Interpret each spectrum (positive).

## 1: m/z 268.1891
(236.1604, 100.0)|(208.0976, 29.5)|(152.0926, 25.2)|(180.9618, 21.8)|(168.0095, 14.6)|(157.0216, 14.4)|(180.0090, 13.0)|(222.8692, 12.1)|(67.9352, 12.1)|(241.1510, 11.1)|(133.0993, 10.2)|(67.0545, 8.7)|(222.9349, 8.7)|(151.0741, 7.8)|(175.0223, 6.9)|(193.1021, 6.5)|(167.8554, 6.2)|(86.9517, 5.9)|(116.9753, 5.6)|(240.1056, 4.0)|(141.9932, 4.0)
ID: By mass alone: 152.0926 C6H10N5+, 67.0545 C5H7+. No formula scored well. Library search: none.

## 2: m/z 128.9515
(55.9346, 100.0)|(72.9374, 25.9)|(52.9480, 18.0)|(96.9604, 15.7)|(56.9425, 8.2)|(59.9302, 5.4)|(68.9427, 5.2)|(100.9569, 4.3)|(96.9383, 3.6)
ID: Reads as inorganic or metal-containing ion. Confidence 0.80.

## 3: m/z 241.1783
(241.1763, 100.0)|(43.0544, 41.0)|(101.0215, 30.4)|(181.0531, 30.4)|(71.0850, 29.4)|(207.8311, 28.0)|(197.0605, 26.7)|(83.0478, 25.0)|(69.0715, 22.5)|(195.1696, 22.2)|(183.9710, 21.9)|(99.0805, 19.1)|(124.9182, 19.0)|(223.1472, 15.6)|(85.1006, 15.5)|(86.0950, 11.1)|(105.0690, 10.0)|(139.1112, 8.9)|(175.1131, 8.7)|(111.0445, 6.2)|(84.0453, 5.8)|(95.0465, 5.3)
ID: By mass alone: 111.0445 C6H7O2+, 99.0805 C6H11O+, 85.1006 C6H13+, 71.0850 C5H11+, 43.0544 C3H7+. No formula scored well. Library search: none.

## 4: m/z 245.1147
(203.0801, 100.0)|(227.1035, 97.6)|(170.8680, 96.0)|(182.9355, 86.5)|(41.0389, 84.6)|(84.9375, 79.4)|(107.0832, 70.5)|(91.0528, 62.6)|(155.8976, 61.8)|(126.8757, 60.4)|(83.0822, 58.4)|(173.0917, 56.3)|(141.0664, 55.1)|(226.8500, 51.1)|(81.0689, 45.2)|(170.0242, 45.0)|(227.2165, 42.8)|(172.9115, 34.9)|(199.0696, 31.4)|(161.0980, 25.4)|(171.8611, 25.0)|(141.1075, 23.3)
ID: Neutral losses: H2O to 227.1035. By mass alone: 173.0917 C7H13N2O3+, 81.0689 C6H9+, 41.0389 C3H5+. No formula scored well. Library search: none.

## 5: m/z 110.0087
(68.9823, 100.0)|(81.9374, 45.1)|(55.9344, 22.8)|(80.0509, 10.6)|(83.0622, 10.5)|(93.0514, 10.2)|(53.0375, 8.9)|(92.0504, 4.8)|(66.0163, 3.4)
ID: Reads as inorganic or metal-containing ion. Confidence 0.80.

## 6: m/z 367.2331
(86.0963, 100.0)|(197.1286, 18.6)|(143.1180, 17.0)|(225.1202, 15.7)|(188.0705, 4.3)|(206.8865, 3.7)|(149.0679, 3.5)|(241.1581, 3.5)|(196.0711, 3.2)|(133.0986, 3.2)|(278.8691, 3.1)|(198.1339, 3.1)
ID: By mass alone: 143.1180 C7H15N2O+, 86.0963 C5H12N+. Often a marker: 86.0963 (leucine or isoleucine immonium); isomers are possible. No formula scored well. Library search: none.

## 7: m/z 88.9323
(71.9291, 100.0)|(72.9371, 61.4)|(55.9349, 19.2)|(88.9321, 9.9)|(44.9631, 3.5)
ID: Reads as inorganic or metal-containing ion. Confidence 0.80.

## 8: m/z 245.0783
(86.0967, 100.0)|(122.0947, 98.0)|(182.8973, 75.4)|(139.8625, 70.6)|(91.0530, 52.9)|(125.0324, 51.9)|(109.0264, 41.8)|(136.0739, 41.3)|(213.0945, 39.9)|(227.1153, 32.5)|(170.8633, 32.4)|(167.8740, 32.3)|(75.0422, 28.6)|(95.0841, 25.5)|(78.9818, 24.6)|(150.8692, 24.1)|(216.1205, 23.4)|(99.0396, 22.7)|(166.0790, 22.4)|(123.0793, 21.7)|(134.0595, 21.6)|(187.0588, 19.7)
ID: By mass alone: 86.0967 C5H12N+. Often a marker: 86.0967 (leucine or isoleucine immonium); isomers are possible. No formula scored well. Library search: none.

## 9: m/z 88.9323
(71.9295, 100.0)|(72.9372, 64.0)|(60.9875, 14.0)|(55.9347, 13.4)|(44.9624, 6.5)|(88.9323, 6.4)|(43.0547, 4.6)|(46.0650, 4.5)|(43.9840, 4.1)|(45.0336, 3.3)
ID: Reads as inorganic or metal-containing ion. Confidence 0.80.

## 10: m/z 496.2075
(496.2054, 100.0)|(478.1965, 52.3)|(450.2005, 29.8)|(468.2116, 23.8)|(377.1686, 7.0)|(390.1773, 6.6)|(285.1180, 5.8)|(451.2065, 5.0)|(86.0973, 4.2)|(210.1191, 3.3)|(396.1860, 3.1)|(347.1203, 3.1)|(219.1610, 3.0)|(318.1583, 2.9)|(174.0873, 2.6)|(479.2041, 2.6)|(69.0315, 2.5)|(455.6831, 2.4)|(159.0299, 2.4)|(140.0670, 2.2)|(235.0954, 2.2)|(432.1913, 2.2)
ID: Ion C26H30N3O7+, likely [M+H]+ of C26H29N3O7; structure open. Confidence 0.78.
Annotated peaks: m/z 496.2054 C26H30N3O7+ (precursor); m/z 478.1965 C26H28N3O6+ loss of H2O; m/z 468.2116 C25H30N3O6+ loss of CO; m/z 450.2005 C25H28N3O5+ loss of CH2O2; m/z 432.1913 C25H26N3O4+ loss of CH2O2 + H2O; m/z 390.1773 C20H26N2O6+•; m/z 377.1686 C19H25N2O6+; m/z 318.1583 C20H20N3O+; m/z 235.0954 C13H15O4+; m/z 174.0873 C6H12N3O3+

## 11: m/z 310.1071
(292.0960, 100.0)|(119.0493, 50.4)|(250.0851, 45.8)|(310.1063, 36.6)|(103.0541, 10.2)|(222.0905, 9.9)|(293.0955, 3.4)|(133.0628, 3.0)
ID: [M+H]+ of C18H15NO4; best candidate, uncertain: O=C(O)CCc1nc(-c2ccc(O)cc2)c(-c2ccccc2)o1. Likely class: Azoles. Confidence 0.54.
Annotated peaks: m/z 310.1063 C18H16NO4+ (precursor); m/z 292.0960 C18H14NO3+ loss of H2O; m/z 250.0851 C16H12NO2+ loss of C2H4O2; m/z 222.0905 C15H12NO+ loss of C3H4O3; m/z 119.0493 C8H7O+; m/z 103.0541 C8H7+
Ranked candidates for C18H15NO4 [M+H]+: O=C(O)CCc1nc(-c2ccc(O)cc2)c(-c2ccccc2)o1 0.54; O=C(O)CCc1nc(-c2ccccc2)c(-c2ccc(O)cc2)o1 0.11; none of these 0.35

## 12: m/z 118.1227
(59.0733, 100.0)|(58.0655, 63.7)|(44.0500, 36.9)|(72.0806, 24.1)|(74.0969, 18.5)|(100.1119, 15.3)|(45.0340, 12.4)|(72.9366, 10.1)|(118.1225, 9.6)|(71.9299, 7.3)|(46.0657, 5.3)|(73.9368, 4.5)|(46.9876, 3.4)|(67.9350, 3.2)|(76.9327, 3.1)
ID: Likely N,N-Diethylethanolamine, CCN(CC)CCO (C6H15NO, [M+H]+). Likely class: Organonitrogen compounds. Confidence 0.79.
Annotated peaks: m/z 118.1225 C6H16NO+ (precursor); m/z 100.1119 C6H14N+ loss of H2O; m/z 74.0969 C4H12N+ loss of C2H4O; m/z 72.0806 C4H10N+ loss of C2H6O; m/z 58.0655 C3H8N+ loss of C3H8O; m/z 46.0657 C2H8N+ loss of C4H8O; m/z 45.0340 C2H5O+ loss of C4H11N; m/z 44.0500 C2H6N+ loss of C4H10O
Ranked candidates for C6H15NO [M+H]+: N,N-Diethylethanolamine, CCN(CC)CCO 0.79; none of these 0.21

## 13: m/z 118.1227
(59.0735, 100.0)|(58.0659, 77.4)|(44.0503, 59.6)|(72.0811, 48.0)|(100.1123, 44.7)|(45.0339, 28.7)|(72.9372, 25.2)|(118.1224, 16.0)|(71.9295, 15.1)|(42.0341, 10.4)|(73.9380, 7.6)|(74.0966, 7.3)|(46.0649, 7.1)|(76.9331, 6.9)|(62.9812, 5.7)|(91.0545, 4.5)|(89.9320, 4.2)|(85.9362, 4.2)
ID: [M+H]+ of C6H15NO; best candidate, uncertain: N,N-Diethylethanolamine, CCN(CC)CCO. This spectrum alone may not be enough to confirm it. Confidence 0.57.
Annotated peaks: m/z 118.1224 C6H16NO+ (precursor); m/z 100.1123 C6H14N+ loss of H2O; m/z 74.0966 C4H12N+ loss of C2H4O; m/z 72.0811 C4H10N+ loss of C2H6O; m/z 58.0659 C3H8N+ loss of C3H8O; m/z 46.0649 C2H8N+ loss of C4H8O; m/z 45.0339 C2H5O+ loss of C4H11N; m/z 44.0503 C2H6N+ loss of C4H10O; m/z 42.0341 C2H4N+ loss of C4H12O
Ranked candidates for C6H15NO [M+H]+: N,N-Diethylethanolamine, CCN(CC)CCO 0.57; none of these 0.43

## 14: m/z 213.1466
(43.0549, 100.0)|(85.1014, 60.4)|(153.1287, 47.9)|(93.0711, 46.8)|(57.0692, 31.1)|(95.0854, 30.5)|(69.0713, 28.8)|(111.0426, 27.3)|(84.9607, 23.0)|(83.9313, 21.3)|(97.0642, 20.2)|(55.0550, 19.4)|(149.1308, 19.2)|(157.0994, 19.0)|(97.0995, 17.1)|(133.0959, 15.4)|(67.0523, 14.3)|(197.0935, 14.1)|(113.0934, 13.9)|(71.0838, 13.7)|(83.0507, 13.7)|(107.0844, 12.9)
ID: Neutral losses: CH2O2 + H2O to 149.1308. By mass alone: 95.0854 C7H11+, 85.1014 C6H13+, 57.0692 C4H9+, 43.0549 C3H7+. No formula scored well. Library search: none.

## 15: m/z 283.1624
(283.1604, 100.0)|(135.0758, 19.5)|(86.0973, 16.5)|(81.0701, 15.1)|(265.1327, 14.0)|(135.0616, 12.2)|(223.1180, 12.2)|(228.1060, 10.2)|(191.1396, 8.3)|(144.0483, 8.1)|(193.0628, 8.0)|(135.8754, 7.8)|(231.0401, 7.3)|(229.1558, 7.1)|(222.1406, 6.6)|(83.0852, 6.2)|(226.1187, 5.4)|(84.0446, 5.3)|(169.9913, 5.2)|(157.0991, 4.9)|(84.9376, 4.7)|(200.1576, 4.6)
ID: By mass alone: 84.0446 C4H6NO+, 83.0852 C6H11+, 81.0701 C6H9+. Often a marker: 84.0446 (glutamate or glutamine fragment); isomers are possible. No formula scored well. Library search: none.

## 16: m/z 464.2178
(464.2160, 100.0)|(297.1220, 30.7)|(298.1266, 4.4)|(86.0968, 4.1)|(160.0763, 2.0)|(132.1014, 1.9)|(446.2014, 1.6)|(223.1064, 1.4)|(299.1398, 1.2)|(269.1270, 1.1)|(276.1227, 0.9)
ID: Ion C26H30N3O5+, likely [M+H]+ of C26H29N3O5; structure open. Likely class: Tetrapyrroles and derivatives. Confidence 0.78.
Annotated peaks: m/z 464.2160 C26H30N3O5+ (precursor); m/z 297.1220 C17H17N2O3+; m/z 223.1064 C11H15N2O3+; m/z 160.0763 C10H10NO+; m/z 132.1014 C6H14NO2+; m/z 86.0968 C5H12N+

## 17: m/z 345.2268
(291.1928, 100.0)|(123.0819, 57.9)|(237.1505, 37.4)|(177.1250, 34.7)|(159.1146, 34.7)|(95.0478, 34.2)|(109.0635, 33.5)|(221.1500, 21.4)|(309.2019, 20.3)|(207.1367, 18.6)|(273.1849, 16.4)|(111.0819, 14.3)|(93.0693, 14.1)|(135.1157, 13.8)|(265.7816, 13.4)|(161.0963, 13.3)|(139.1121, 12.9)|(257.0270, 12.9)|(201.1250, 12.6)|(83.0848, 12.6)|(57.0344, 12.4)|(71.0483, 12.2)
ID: Best ion formula, uncertain: C18H33O6+.

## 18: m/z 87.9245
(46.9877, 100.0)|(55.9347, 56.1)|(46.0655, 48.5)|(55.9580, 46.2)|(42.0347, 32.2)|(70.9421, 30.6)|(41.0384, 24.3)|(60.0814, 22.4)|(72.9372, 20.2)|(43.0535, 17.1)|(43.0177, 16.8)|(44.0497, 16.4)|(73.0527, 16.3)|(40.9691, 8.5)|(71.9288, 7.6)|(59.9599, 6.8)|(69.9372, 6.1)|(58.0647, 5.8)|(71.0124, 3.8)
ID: No formula scored well. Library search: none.

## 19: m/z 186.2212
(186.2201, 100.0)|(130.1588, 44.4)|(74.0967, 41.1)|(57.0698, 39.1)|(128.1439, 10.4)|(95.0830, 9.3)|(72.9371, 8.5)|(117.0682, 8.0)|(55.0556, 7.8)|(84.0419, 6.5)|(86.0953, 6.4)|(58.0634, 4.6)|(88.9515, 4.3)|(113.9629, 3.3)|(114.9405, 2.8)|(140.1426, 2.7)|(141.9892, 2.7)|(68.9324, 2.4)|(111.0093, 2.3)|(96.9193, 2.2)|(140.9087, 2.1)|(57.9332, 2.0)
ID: Best ion formula, uncertain: C12H28N+. This spectrum alone may not be enough to confirm it. Confidence 0.61.
Annotated peaks: m/z 186.2201 C12H28N+ (precursor); m/z 130.1588 C8H20N+ loss of C4H8; m/z 128.1439 C8H18N+ loss of C4H10; m/z 86.0953 C5H12N+; m/z 74.0967 C4H12N+; m/z 57.0698 C4H9+

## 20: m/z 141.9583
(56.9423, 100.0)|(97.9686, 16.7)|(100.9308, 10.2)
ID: Reads as inorganic or metal-containing ion. Confidence 0.80.

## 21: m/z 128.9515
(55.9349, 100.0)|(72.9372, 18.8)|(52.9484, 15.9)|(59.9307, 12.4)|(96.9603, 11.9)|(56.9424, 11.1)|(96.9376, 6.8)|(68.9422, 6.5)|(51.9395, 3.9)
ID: Reads as inorganic or metal-containing ion. Confidence 0.80.

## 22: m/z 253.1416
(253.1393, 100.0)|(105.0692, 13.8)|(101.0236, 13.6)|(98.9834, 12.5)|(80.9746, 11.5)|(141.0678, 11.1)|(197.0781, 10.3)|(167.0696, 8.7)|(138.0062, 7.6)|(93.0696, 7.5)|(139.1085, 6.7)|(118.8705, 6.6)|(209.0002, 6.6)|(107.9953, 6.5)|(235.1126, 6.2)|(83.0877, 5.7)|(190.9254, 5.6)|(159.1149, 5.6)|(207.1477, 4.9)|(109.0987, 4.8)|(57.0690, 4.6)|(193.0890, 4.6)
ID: Best ion formula, uncertain: C12H22NaO4+.

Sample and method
Source: Homo sapiens
Instrument: 6545 Q-TOF LC/MS
Data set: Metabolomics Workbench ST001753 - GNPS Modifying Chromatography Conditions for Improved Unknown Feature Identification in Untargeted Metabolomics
Tags: GNPS
MassIVE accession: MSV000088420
